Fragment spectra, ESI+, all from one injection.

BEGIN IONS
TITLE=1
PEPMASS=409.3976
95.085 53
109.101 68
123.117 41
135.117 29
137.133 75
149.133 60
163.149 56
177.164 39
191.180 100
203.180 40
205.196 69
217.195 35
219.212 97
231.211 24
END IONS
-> Unknown. Elutes at 17.2 min.

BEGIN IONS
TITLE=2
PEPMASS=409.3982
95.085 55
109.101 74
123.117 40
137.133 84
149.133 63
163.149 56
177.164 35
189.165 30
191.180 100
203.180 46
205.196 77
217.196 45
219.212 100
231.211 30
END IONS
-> Low-mass fragments fit 137.133 C10H17+. Elutes at 17.2 min.

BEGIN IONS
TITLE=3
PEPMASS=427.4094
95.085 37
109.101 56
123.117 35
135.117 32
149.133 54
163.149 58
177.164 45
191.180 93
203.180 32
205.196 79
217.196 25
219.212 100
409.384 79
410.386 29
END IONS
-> Low-mass fragments fit 135.117 C10H15+. Ranked ion formulas (unconfirmed): C29H51N2+ (79% of fragment height); C27H55O3+ (85% of fragment height). Elutes at 17.1 min.

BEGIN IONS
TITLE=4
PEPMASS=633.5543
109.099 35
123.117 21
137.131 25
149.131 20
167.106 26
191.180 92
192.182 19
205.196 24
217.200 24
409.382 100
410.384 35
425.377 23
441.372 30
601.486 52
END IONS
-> Low-mass fragments fit 123.117 C9H15+. Elutes at 17.3 min.

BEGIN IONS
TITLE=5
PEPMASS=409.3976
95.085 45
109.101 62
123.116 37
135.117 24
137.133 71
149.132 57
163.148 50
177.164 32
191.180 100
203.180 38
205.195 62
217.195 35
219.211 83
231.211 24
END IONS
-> Low-mass fragments fit 135.117 C10H15+. Elutes at 17.2 min.

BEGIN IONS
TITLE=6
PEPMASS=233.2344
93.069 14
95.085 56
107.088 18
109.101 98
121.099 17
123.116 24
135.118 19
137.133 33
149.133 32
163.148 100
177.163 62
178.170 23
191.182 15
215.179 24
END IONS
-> Unknown. Elutes at 17.2 min.

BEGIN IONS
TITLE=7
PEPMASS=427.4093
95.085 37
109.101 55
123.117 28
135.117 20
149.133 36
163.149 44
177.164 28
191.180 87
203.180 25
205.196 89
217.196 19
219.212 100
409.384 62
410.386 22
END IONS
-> Ranked ion formulas (unconfirmed): C29H51N2+ (78% of fragment height); C27H55O3+ (78% of fragment height). Elutes at 17.2 min.

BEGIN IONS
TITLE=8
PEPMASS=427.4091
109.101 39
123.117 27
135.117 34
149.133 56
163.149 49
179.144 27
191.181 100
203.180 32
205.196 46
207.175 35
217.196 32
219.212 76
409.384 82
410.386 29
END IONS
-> No annotation. Elutes at 17.1 min.

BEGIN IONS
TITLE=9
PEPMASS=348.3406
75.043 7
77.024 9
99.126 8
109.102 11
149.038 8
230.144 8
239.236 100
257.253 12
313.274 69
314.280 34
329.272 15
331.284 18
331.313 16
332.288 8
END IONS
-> Mass differences fit NH3 to 331.313. Low-mass fragments fit 109.102 C8H13+, 75.043 C3H7O2+. Ranked ion formulas (unconfirmed): C22H42N3+ (31% of fragment height). Elutes at 17.2 min.

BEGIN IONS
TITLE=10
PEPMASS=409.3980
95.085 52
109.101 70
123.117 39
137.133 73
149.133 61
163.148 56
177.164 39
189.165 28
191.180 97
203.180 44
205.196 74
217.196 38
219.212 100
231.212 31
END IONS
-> Low-mass fragments fit 137.133 C10H17+. Elutes at 17.2 min.

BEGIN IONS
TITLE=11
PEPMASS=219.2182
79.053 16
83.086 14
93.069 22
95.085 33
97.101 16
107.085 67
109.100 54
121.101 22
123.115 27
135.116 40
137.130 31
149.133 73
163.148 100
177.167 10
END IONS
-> Unknown. Elutes at 17.1 min.

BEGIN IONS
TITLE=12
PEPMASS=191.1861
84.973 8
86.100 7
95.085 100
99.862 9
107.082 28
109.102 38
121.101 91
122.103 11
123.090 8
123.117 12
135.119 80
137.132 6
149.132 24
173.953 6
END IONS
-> Not annotated. Elutes at 17.1 min.

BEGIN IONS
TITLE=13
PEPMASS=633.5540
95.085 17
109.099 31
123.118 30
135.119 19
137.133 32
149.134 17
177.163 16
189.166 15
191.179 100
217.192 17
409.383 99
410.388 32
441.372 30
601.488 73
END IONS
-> Low-mass fragments fit 137.133 C10H17+, 123.118 C9H15+. Elutes at 17.2 min.

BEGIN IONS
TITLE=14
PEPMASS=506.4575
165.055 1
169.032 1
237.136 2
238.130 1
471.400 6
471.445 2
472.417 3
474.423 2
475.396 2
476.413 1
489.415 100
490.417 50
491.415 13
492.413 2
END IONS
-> Tentative composition C30H61NNaO3+. This ion alone may not settle the call. Elutes at 17.3 min.

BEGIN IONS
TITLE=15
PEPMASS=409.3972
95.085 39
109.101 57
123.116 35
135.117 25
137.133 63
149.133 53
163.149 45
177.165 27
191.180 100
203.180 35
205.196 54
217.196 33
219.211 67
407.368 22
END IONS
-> Low-mass fragments fit 137.133 C10H17+. Elutes at 17.3 min.

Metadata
Organism or sample type: Euphorbia globosa
MS platform: Maxis II q-TOF
Preparation in this study: Plant extracts analysed on a Maxis II q-TOF with MS2 acquisition; solvent blanks and pooled QC injections interspersed.
Data set: Various plant parts
